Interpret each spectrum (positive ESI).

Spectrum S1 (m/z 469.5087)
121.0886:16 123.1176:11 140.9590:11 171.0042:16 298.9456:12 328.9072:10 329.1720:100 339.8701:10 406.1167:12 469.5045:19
Fragments with one fitting formula: 123.1176 C9H15+. Eluted at 54.8 min.

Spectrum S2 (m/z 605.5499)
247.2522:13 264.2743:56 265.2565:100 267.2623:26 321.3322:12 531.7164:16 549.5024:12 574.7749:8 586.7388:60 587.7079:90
The ion is C39H73O4+. A better scan would help confirm this. Eluted at 54.9 min.

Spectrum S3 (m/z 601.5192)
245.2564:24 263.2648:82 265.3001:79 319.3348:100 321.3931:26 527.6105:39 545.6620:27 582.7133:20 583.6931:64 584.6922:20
Best ion formula, uncertain: C39H69O4+. Eluted at 54.6 min.

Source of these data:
Species: Homo sapiens
MS platform: LTQ Orbitrap Velos
Study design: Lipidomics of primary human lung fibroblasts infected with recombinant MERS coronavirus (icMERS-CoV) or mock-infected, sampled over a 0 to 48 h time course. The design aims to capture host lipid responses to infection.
Material: primary lung fibroblasts
Method: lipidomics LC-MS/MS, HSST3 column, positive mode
Time: 36 h
Treatment: mock infection (control)
Project: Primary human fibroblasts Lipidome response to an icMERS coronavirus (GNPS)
